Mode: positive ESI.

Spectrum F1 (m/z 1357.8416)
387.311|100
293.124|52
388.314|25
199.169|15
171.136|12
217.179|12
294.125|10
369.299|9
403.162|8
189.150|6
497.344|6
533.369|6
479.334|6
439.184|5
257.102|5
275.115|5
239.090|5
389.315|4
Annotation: Ion formula probably C68H125O26+. Retention 7.6 min.
Ranked candidates for C34H62O13 [2M+H]+: CCCCCCCCCC(CC(=O)OC(CCCCCCC)CC(=O)O)OC1OC(C)C(O)C(O)C1OC1OC(C)C(O)C(O)C1O, p=0.10; CCCCCCCCCC(CC(=O)O)OC(=O)CC(CCCCCCC)OC1OC(C)C(O)C(O)C1OC1OC(C)C(O)C(O)C1O, p=0.07; none of these, p=0.83
Peak formulas, by exact mass: 479.334: C28H47O6+; 387.311: C22H43O5+; 369.299: C22H41O4+; 293.124: C12H21O8+; 257.102: C12H17O6+; 239.090: C12H15O5+; 217.179: C12H25O3+; 199.169: C12H23O2+; 171.136: C10H19O2+

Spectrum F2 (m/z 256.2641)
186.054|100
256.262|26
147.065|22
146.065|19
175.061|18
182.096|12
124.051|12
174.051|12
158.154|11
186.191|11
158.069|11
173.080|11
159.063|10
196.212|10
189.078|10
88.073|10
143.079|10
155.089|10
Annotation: Ion formula probably C16H34NO+. The call may need more than this one scan. Much of the strong signal is not assigned to this ion. Retention 8.3 min.

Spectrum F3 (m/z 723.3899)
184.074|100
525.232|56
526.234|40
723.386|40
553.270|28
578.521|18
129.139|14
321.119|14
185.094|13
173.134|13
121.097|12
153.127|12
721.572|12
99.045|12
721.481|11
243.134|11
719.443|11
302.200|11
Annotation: Small ions: 129.139 C7H17N2+, 99.045 C5H7O2+. Retention 7.6 min.

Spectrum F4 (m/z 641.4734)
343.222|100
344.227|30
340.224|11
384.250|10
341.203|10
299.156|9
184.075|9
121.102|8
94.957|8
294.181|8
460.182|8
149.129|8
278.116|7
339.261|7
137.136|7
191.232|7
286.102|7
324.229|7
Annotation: Ion formula probably C38H66NaO6+. Retention 7.2 min.
Peak formulas, by exact mass: 343.222: C20H32NaO3+; 121.102: C9H13+

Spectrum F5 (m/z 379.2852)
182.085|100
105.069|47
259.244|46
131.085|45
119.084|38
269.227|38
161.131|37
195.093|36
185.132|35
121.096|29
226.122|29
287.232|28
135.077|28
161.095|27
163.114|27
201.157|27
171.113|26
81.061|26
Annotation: Ion formula probably C23H39O4+. Retention 8.0 min.

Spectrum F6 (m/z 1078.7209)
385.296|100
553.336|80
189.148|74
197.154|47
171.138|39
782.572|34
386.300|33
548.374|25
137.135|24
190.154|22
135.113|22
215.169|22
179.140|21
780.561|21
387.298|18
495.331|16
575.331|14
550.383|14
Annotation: C56H104NO18+; most likely C28H50O9 as [2M+NH4]+. No structure assigned. Class: Fatty Acyls. This ion alone may not settle the call. Retention 7.8 min.
Peak formulas, by exact mass: 782.572: C44H80NO10+; 780.561: C44H78NO10+; 495.331: C28H47O7+; 385.296: C22H41O5+; 197.154: C12H21O2+; 189.148: C10H21O3+; 171.138: C10H19O2+

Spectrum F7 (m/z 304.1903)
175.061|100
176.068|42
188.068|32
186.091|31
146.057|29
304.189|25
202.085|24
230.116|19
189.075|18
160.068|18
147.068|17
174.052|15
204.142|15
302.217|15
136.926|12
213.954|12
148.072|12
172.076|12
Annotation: Composition C18H26NO3+; not identified further. Retention 6.7 min.

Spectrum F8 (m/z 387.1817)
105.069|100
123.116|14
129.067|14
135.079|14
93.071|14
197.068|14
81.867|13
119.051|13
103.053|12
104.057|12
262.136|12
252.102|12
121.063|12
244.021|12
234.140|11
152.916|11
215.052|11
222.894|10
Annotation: C22H27O6+; most likely C22H26O6 as [M+H]+. No structure assigned. Retention 5.6 min.
Ranked candidates for C22H26O6 [M+H]+: Cc1ccc(C2OC3COC(c4ccc(C)cc4)OC3C(C(O)CO)O2)cc1, p=0.48; Cc1cccc(C2OC3COC(c4cccc(C)c4)OC3C(C(O)CO)O2)c1, p=0.05; Cc1ccc(C2OC3COC(c4ccccc4C)OC3C(C(O)CO)O2)cc1, p=0.05; none of these, p=0.42
Peak formulas, by exact mass: 135.079: C9H11O+; 123.116: C9H15+; 105.069: C8H9+; 103.053: C8H7+; 93.071: C7H9+

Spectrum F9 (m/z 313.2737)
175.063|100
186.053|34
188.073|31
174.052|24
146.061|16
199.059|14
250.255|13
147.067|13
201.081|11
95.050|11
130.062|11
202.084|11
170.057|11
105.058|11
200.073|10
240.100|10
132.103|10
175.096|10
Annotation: Small ions: 95.050 C6H7O+. Retention 8.4 min.

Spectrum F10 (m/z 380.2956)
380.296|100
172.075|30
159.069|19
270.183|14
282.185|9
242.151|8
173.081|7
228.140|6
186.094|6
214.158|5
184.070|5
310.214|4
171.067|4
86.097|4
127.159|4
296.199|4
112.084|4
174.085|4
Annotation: Ranked ion formulas (unconfirmed): C26H38NO+ (score 0.70, explains 58%). The first would be C26H37NO as [M+H]+. Assuming C26H38NO+: fragment formulas: 310.214 C21H28NO+, 296.199 C20H26NO+, 282.185 C19H24NO+, 270.183 C18H24NO+, 242.151 C16H20NO+, 214.158 C15H20N+, 172.075 C11H10NO+, 86.097 C5H12N+. Retention 8.3 min.

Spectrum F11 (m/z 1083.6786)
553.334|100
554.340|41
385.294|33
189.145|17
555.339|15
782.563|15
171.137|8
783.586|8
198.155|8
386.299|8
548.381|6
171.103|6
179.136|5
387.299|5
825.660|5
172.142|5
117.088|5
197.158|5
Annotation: Ion formula probably C56H100NaO18+. This ion alone may not settle the call. Much of the strong signal is not assigned to this ion. Retention 7.8 min.

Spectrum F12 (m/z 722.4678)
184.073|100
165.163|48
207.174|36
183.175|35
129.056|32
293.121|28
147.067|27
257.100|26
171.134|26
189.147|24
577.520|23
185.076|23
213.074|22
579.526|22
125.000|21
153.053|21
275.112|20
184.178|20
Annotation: Small ions: 165.163 C12H21+. Retention 7.8 min.

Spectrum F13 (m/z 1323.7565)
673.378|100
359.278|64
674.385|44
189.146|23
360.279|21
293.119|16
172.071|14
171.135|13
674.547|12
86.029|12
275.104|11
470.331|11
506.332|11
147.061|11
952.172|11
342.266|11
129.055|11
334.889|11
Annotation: Ion formula probably C64H116NaO26+. This ion alone may not settle the call. Much of the strong signal is not assigned to this ion. Retention 7.0 min.

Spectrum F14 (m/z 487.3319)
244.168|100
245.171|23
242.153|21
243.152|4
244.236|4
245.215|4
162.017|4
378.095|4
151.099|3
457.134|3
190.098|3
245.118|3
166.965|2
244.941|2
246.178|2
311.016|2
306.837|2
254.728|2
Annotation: Composition C32H43N2O2+; not identified further. A better scan would help confirm this. Retention 5.4 min.
Peak formulas, by exact mass: 244.168: C16H22NO+; 242.153: C16H20NO+

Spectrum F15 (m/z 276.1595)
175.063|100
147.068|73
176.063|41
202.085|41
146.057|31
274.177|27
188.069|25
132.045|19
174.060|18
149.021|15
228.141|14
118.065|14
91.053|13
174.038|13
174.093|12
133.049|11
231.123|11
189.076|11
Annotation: C16H22NO3+; most likely C16H21NO3 as [M+H]+. No structure assigned. Retention 7.6 min.
Peak formulas, by exact mass: 202.085: C12H12NO2+ (loss of C4H10O); 188.069: C11H10NO2+ (loss of C5H12O); 132.045: C8H6NO+; 118.065: C8H8N+; 91.053: C7H7+

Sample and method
Source given for the study: Homo sapiens
Mass spectrometer: maXis
Study design: Cultured microbial communities from cystic fibrosis sputum were grown in tubes and sectioned along an oxygen gradient. Tubes were treated with antibiotics (tobramycin) or left untreated, and sections were profiled by LC-MS.
Preparation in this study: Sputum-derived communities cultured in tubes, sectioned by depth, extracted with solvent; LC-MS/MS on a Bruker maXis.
Sample: material: sputum culture section
Dataset: 3D WinCF Tubes
Tags: cystic fibrosis
Repository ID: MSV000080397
